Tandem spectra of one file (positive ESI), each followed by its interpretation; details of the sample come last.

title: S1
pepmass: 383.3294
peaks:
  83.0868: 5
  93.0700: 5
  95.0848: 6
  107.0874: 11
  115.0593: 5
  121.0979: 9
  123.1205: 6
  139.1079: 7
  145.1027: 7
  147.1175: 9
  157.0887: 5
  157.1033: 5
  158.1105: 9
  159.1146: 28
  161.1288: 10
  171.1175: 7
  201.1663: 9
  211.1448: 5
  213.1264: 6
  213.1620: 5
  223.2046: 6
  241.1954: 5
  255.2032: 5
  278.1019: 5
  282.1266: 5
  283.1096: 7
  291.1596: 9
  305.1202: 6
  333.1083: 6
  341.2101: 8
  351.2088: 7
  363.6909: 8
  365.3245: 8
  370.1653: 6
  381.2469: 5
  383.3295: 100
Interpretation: Composition C27H43O+; not identified further. Eluted at 7.4 min.

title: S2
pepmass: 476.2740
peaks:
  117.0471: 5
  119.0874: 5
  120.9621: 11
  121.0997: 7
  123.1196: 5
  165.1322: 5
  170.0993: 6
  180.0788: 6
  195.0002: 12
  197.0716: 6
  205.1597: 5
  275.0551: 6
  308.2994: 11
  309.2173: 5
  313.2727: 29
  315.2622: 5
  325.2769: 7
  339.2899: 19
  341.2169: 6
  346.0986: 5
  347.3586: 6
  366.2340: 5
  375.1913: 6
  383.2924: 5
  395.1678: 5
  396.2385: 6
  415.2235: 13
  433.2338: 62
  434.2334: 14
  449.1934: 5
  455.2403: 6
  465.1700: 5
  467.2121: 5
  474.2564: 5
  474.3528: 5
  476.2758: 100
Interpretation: Tentatively the lipid LPE 16:0 (C21H44NO7P, [M+Na]+). Eluted at 7.4 min.
Assigned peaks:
205.1597: C14H21O+
313.2727: C19H37O3+
341.2169: C17H35NaO3P+
383.2924: C19H44O5P+ (C2NNaO2 lost)
415.2235: C19H37NaO6P+ (C2H7NO lost)
433.2338: C19H39NaO7P+ (C2H5N lost)
476.2758: C21H44NNaO7P+ precursor

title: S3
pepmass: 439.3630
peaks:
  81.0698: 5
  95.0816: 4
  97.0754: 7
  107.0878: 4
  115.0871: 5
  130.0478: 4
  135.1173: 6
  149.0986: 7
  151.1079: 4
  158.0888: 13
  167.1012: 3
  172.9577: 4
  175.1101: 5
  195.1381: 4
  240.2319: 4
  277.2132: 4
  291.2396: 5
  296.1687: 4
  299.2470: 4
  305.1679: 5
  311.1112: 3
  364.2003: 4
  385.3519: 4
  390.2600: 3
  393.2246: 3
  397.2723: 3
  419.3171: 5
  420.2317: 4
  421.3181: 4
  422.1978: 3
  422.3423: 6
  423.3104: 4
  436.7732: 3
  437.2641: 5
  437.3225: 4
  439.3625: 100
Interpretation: Composition C24H47N4O3+; not identified further. A better scan would help confirm this. Eluted at 7.4 min.

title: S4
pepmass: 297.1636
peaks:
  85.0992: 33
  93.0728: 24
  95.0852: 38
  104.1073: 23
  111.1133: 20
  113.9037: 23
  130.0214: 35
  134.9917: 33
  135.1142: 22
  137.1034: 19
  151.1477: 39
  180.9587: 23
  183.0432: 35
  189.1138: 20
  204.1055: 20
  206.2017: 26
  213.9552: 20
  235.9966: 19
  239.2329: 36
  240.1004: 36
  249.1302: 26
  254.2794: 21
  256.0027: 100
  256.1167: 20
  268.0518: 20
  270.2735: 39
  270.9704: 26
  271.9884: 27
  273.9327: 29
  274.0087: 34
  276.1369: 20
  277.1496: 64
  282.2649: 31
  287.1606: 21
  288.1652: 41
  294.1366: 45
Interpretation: Neutral losses: C6H10O5 to 135.1142. Small ions: 104.1073 C5H14NO+, 85.0992 C6H13+. Eluted at 7.5 min.

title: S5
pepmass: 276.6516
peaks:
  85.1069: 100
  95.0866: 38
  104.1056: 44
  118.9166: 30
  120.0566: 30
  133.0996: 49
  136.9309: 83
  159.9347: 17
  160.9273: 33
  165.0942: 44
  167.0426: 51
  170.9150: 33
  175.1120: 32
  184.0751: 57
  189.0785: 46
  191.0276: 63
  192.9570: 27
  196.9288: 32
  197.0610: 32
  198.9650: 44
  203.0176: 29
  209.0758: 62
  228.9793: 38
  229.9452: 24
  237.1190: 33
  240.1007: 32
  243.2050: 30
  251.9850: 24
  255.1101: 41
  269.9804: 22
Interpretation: Not annotated. Eluted at 7.5 min.

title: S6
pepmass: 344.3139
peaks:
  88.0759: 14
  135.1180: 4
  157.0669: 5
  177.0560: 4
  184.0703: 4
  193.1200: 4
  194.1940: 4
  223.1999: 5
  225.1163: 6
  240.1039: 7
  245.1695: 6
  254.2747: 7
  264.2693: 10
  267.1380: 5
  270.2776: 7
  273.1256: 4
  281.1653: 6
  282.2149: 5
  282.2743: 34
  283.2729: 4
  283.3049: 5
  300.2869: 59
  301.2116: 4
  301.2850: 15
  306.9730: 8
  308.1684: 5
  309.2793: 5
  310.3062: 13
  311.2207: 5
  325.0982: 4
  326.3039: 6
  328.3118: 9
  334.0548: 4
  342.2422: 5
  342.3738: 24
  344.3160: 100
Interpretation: Tentative composition C20H42NO3+. Eluted at 7.5 min.

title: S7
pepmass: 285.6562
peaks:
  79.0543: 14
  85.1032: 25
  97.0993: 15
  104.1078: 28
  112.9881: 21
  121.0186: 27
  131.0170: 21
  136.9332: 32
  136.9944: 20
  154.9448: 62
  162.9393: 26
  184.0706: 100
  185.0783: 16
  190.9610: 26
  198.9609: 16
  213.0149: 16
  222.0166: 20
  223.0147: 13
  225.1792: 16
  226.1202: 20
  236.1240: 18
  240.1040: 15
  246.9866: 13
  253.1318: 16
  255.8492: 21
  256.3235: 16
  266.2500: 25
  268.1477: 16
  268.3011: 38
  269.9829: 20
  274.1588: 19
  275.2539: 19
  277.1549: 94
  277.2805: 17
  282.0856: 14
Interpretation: No confident match or formula. Eluted at 7.5 min.

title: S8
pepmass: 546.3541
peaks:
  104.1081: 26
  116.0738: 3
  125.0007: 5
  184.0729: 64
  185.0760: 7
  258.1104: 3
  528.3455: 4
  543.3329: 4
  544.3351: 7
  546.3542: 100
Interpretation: Tentatively the lipid LPC 20:3 (C28H52NO7P, [M+H]+). Eluted at 7.5 min.
Assigned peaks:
104.1081: C5H14NO+
125.0007: C2H6O4P+
528.3455: C28H51NO6P+ (H2O lost)
546.3542: C28H53NO7P+ precursor

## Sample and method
Source: Mus musculus
MS platform: maXis
Study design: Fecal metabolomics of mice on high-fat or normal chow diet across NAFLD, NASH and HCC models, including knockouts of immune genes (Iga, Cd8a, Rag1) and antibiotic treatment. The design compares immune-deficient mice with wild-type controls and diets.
Sample: treatment: high-fat diet; method: reverse phase C18, ESI positive, maXis Impact HD; extract: ethanol-water (9:1); genotype: Iga knockout; antibiotics: none; time: 5 months; material: feces; health: FVB, NASH driven HCC, no IgA; strain: FVB
Data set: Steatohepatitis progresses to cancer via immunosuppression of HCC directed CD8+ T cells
